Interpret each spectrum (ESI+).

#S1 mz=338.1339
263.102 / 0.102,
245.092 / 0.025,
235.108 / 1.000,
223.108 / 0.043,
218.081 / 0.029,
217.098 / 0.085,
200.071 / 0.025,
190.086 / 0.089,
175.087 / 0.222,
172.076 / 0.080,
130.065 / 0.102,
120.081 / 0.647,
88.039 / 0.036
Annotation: [M+H]+ of C15H19N3O6; probably Asp-Phe-Gly, NC(CC(=O)O)C(=O)NC(Cc1ccccc1)C(=O)NCC(=O)O or a near isomer. Likely class: Polypeptides. Estimated probability 0.75. RT = 1.1 min.
Chance of each structure for C15H19N3O6 [M+H]+: Asp-Phe-Gly, NC(CC(=O)O)C(=O)NC(Cc1ccccc1)C(=O)NCC(=O)O (0.75); not listed (0.25)

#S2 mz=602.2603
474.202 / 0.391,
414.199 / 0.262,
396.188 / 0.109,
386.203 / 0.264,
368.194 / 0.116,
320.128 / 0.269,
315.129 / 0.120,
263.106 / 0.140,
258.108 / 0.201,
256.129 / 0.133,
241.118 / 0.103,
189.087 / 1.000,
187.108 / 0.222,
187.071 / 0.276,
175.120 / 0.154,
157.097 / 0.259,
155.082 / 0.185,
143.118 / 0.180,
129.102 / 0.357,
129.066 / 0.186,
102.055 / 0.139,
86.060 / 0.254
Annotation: Small ions: 157.097 C7H13N2O2+, 155.082 C7H11N2O2+, 129.102 C6H13N2O+, 129.066 C5H9N2O2+, 102.055 C4H8NO2+, 86.060 C4H8NO+. RT = 0.5 min

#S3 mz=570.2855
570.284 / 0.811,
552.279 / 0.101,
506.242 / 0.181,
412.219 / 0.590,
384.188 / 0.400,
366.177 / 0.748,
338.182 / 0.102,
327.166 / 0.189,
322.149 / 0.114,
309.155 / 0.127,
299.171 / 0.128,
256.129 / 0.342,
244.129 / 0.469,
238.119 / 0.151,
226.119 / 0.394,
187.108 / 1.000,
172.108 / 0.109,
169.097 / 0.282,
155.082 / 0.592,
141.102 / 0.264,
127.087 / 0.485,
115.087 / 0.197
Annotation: Small ions: 172.108 C7H14N3O2+, 155.082 C7H11N2O2+, 141.102 C7H13N2O+, 127.087 C6H11N2O+, 115.087 C5H11N2O+. RT = 0.7 min

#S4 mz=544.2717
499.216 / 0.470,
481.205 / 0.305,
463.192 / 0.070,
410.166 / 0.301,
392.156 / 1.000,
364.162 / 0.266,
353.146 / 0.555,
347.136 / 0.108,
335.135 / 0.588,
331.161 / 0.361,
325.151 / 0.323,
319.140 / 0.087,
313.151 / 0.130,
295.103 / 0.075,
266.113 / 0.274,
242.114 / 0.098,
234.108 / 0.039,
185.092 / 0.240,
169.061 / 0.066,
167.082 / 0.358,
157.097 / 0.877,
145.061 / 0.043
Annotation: Small ions: 169.061 C7H9N2O3+, 167.082 C8H11N2O2+, 157.097 C7H13N2O2+. RT = 0.8 min

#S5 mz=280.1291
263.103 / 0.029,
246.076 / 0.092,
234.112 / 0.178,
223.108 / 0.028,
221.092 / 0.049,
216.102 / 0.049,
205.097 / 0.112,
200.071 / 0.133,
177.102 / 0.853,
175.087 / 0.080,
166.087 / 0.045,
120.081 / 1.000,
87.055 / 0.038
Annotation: Fragment formulas: 200.071 C12H10NO2+, 177.102 C10H13N2O+, 120.081 C8H10N+. Tentatively asparaginyl-phenylalanine, NC(=O)CC(N)C(=O)NC(Cc1ccccc1)C(=O)O or a related isomer (C13H17N3O4, [M+H]+). Likely class: Carboxylic acids and derivatives. Estimated probability 0.54. RT = 1.0 min.
Chance of each structure for C13H17N3O4 [M+H]+: asparaginyl-phenylalanine, NC(=O)CC(N)C(=O)NC(Cc1ccccc1)C(=O)O (0.54); Gly-Phe-Gly, NCC(=O)NC(Cc1ccccc1)C(=O)NCC(=O)O (0.03); not listed (0.43)

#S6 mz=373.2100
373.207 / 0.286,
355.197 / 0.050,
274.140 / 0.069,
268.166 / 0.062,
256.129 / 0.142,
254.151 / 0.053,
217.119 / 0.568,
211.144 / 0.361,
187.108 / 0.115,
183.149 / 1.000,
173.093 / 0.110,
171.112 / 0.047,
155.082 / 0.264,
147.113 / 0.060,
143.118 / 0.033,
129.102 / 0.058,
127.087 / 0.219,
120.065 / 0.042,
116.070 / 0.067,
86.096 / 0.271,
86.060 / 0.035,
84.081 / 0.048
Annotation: Fragments: 217.119 C9H17N2O4+, 211.144 C11H19N2O2+, 183.149 C10H19N2O+, 155.082 C7H11N2O2+, 127.087 C6H11N2O+, 86.096 C5H12N+. Tentative composition C16H29N4O6+. Estimated probability 0.79. RT = 0.5 min

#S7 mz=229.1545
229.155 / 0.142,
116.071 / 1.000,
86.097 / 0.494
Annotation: Main product ions: 116.071 C5H10NO2+, 86.097 C5H12N+. C11H21N2O3+; most likely C11H20N2O3 as [M+H]+. No structure assigned. Likely class: Carboxylic acids and derivatives. Estimated probability 0.99. RT = 1.2 min.
Chance of each structure for C11H20N2O3 [M+H]+: H-Ile-Pro-OH, CCC(C)C(N)C(=O)N1CCCC1C(=O)O (0.29); Leucylproline, CC(C)CC(N)C(=O)N1CCCC1C(=O)O (0.17); not listed (0.54)

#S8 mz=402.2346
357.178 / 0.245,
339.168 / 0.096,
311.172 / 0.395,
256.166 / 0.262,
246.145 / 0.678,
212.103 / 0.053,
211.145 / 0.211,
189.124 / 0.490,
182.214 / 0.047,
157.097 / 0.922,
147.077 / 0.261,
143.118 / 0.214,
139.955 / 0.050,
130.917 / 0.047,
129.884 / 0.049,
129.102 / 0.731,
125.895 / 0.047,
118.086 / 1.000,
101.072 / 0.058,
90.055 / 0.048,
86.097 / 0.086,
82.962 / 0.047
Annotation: Assigned ions: 157.097 C7H13N2O2+, 118.086 C5H12NO2+. Tentative composition C17H32N5O6+. Estimated probability 0.63. RT = 1.1 min

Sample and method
Acquired on: Q Exactive
Preparation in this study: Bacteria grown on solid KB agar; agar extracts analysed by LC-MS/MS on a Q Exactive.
Medium: KB agar
Run type: medium control
Data set: Pseud Bac interaction
